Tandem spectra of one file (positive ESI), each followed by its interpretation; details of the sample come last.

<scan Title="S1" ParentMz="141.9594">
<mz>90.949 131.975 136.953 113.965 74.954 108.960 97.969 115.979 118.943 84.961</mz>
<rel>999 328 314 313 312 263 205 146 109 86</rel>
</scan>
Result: Likely inorganic or metal-containing ion. RT 14 s.

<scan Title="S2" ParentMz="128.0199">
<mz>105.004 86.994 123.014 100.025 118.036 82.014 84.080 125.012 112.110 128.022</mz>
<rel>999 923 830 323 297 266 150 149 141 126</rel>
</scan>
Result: Likely magnesium adduct ion: MgC3H6NO3+. RT 14 s.

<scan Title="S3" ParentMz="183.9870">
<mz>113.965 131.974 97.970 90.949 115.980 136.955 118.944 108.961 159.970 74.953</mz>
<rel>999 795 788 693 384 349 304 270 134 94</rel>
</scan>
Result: Likely inorganic or metal-containing ion. RT 14 s.

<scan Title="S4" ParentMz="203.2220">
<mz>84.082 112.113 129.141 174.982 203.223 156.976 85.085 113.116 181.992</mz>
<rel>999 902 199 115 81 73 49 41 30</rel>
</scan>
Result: [M+H]+ of C10H26N4, probably Spermine, NCCCNCCCCNCCCN. Likely class: Organonitrogen compounds. RT 15 s.
Structure candidates for C10H26N4 [M+H]+, most likely first: 87% Spermine, NCCCNCCCCNCCCN | 13% not listed

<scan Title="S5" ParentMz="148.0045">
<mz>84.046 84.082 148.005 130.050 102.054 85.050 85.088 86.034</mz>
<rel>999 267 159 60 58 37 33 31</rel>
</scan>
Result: Ion formula C2H7NNaO3S+; adduct and structure open. This ion alone may not settle the call. Some main peaks are unassigned, so the spectrum may be mixed. RT 17 s.

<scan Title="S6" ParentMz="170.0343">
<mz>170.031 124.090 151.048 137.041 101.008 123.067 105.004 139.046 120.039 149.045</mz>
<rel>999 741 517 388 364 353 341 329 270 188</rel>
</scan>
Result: Tentative composition C4H9KN3O2+. This ion alone may not settle the call. RT 19 s.

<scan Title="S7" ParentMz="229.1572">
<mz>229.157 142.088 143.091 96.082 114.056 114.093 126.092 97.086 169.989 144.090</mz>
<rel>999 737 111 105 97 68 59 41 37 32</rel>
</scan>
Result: Fragments: 142.088 C7H12NO2+, 126.092 C7H12NO+, 114.093 C6H12NO+, 114.056 C5H8NO2+, 96.082 C6H10N+. Tentatively Tmap, CC(C(=O)N1CCCC1C(=O)[O-])[N+](C)(C)C (C11H21N2O3, [M]+). RT 22 s.
Structure candidates, most likely first: 67% Tmap, CC(C(=O)N1CCCC1C(=O)[O-])[N+](C)(C)C as [M]+ | 3% C[N+](C)(C)CCC(=O)N1CCCC1C(=O)O as [M]+ (in silico) | 30% not listed

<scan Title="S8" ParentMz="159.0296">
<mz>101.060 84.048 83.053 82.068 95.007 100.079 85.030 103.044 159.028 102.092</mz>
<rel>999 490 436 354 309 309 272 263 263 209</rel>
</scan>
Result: Losses from the precursor: C2H2O3 to 85.030. Tentative composition C6H7O5+. This spectrum alone may not be enough to confirm it. Some main peaks are unassigned, so the spectrum may be mixed. RT 25 s.

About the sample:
Organism: Mus musculus
Mass spectrometer: maXis
Study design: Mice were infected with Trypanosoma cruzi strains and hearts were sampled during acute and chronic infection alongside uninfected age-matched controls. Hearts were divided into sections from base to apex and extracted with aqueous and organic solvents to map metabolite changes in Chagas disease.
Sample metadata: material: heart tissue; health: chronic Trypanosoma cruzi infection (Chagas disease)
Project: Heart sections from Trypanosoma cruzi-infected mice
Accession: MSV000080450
